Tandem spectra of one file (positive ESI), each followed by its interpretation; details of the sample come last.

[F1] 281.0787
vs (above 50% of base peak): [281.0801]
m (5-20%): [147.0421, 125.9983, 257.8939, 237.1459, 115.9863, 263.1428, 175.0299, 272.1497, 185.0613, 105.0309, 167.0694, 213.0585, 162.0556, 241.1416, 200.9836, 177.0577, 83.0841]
Ion formula probably C15H14NaO4+. RT 182 s.

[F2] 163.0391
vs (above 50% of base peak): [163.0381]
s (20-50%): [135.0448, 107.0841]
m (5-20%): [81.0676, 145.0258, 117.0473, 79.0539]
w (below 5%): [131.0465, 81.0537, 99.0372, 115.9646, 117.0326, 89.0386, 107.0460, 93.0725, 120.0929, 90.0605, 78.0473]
Ion formula C9H7O3+; adduct and structure open. RT 183 s.

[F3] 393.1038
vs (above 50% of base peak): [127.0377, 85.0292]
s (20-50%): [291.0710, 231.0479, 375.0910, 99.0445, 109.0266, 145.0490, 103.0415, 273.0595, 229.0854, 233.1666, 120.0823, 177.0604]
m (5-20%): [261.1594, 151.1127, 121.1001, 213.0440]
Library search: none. No formula scored well. Low-mass fragments fit 99.0445 C5H7O2+. RT 184 s.

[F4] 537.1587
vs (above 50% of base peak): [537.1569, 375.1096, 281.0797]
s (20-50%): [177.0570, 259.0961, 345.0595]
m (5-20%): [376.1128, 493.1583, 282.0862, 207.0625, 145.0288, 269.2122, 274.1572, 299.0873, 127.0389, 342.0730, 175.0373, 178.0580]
Ion formula probably C23H30NaO13+. A better scan would help confirm this. RT 184 s.

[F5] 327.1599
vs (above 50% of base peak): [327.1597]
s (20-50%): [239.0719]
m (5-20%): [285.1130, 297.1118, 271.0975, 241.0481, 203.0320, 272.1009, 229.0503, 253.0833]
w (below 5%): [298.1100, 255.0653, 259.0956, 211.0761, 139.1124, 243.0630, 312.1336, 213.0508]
Ion formula C20H23O4+; adduct and structure open. A better scan would help confirm this. RT 186 s.

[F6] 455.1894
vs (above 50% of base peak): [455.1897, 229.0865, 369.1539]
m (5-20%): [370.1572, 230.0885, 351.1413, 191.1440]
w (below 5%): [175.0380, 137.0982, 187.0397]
C20H32NaO10+; most likely C20H32O10 as [M+Na]+. No structure assigned. RT 187 s.
Annotated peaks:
175.0380 C10H7O3+
187.0397 C11H7O3+
191.1440 C13H19O+
229.0865 C14H13O3+
351.1413 C16H24NaO7+
369.1539 C18H25O8+ (C2H7NaO2 lost)
455.1897 C20H32NaO10+ precursor

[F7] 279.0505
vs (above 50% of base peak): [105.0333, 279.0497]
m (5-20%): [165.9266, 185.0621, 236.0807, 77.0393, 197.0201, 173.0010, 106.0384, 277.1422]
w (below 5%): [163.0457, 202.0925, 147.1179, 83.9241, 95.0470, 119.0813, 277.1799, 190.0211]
Ion formula probably C13H11O7+. RT 188 s.
Annotated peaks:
77.0393 C6H5+
105.0333 C7H5O+
279.0497 C13H11O7+ precursor

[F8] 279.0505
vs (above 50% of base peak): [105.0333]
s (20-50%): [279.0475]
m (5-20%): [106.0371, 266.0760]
Ion formula probably C13H11O7+. RT 190 s.
Annotated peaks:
105.0333 C7H5O+
279.0475 C13H11O7+ precursor

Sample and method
Organism: Citrus sinensis
Mass spectrometer: maXis 4G
Preparation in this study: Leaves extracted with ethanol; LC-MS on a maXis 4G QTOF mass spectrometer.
Material: leaf
Method: maXis 4G LC-MS
Extract: ethanol
Study: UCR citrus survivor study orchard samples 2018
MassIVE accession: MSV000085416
